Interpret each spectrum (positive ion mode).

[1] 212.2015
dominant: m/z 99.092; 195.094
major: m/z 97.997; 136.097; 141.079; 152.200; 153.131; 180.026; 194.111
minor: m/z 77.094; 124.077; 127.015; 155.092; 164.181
Best ion formula, uncertain: C13H26NO+. A better scan would help confirm this. Much of the strong signal is not assigned to this ion. Elutes at 4.4 min.

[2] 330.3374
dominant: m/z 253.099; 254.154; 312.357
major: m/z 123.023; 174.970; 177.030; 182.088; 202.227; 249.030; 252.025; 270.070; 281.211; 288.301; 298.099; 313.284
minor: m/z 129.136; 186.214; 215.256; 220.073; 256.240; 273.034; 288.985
Best ion formula, uncertain: C20H44NO2+. Much of the strong signal is not assigned to this ion. Elutes at 4.3 min.

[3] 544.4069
dominant: m/z 133.086 [C6H13O3+]
major: m/z 177.112 [C8H17O4+]
minor: m/z 113.133 [C8H17+]; 117.092 [C6H13O2+]; 157.159 [C10H21O+]; 201.185 [C12H25O2+]
trace: m/z 131.071 [C6H11O3+]; 223.184; 448.312
Tentatively CCCCCCCCOCCOCCOCCOCCOCCOCCOCCOCCOCCO (C26H54O10, [M+NH4]+). Likely class: Organooxygen compounds. (p = 0.54). Elutes at 4.5 min.
Possible structures for C26H54O10 [M+NH4]+ (probability): CCCCCCCCOCCOCCOCCOCCOCCOCCOCCOCCOCCO, p=0.54; CCCCC(CC)COCCOCCOCCOCCOCCOCCOCCOCCOCCO, p=0.06; something else, p=0.40

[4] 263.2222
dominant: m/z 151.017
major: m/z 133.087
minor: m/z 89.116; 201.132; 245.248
The ion is C14H31O4+. A better scan would help confirm this. Much of the strong signal is not assigned to this ion. Elutes at 5.1 min.

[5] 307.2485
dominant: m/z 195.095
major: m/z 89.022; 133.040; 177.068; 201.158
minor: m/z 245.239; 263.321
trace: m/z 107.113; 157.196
The ion is C16H35O5+. A better scan would help confirm this. Much of the strong signal is not assigned to this ion. Elutes at 4.9 min.

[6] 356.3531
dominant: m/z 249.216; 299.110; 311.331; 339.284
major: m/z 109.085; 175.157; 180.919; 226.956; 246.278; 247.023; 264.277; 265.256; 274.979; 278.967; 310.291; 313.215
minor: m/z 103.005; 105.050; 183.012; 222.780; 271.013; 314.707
Best ion formula, uncertain: C22H46NO2+. Much of the strong signal is not assigned to this ion. Elutes at 4.7 min.

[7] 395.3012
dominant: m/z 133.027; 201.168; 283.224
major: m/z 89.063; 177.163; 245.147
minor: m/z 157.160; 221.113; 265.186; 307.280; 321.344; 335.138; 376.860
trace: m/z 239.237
The ion is C20H43O7+. A better scan would help confirm this. Elutes at 4.8 min.

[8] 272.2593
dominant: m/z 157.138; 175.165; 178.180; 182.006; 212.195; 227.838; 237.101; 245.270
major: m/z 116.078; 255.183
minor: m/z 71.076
The ion is C16H34NO2+. A better scan would help confirm this. Much of the strong signal is not assigned to this ion. Elutes at 4.6 min.

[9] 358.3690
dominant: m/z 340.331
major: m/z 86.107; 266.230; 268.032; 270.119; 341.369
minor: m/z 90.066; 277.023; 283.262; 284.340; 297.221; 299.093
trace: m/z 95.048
Best ion formula, uncertain: C22H48NO2+. A better scan would help confirm this. Much of the strong signal is not assigned to this ion. Elutes at 4.5 min.

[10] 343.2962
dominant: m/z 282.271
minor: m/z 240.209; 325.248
Best ion formula, uncertain: C19H39N2O3+. Much of the strong signal is not assigned to this ion. Elutes at 4.3 min.

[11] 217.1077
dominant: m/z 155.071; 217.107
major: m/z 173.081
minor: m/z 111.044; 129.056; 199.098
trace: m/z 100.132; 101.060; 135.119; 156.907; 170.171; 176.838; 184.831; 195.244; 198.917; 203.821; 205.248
Candidate ion formulas, none certain: C10H17O5+ (48% of fragment height). If right, neutral C10H16O5, [M+H]+. Assuming C10H17O5+: fragment formulas: 173.081 C8H13O4+, 155.071 C8H11O3+, 111.044 C6H7O2+, 101.060 C5H9O2+. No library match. Elutes at 4.4 min.

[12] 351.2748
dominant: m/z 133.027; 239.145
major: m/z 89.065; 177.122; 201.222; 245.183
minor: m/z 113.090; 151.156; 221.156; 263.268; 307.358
Best ion formula, uncertain: C18H39O6+. Much of the strong signal is not assigned to this ion. Elutes at 4.8 min.

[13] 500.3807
dominant: m/z 133.086 [C6H13O3+]
major: m/z 177.112 [C8H17O4+]
minor: m/z 108.974; 113.133 [C8H17+]; 157.159 [C10H21O+]; 201.186 [C12H25O2+]; 223.024; 237.088; 297.920; 343.135
trace: m/z 111.092; 131.071 [C6H11O3+]; 161.802; 202.053; 215.809; 241.044; 301.745; 324.071; 333.840; 387.840
Tentatively CCCCCCCCOCCOCCOCCOCCOCCOCCOCCOCCO (C24H50O9, [M+NH4]+). Likely class: Organooxygen compounds. A better scan would help confirm this. (p = 0.55). Elutes at 4.5 min.
Possible structures for C24H50O9 [M+NH4]+ (probability): CCCCCCCCOCCOCCOCCOCCOCCOCCOCCOCCO, p=0.55; CCCCCCCCC(O)COCCOCCOCCOCCOCCOCCOCCO, p=0.03; something else, p=0.42

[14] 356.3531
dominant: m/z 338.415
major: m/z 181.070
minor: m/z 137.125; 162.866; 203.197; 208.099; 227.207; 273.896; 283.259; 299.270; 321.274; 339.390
Best ion formula, uncertain: C22H46NO2+. Much of the strong signal is not assigned to this ion. Elutes at 5.2 min.

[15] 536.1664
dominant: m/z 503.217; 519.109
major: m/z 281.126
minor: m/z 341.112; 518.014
Likely siloxane background ion. A better scan would help confirm this. (p = 0.93). Elutes at 4.2 min.

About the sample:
Organism or sample type: Homo sapiens
Instrument: LTQ Orbitrap Velos
Study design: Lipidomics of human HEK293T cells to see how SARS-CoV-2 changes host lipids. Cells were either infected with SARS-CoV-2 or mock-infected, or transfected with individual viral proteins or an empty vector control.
Sample: time: 48 h; material: cells; strain: HEK293T
Title: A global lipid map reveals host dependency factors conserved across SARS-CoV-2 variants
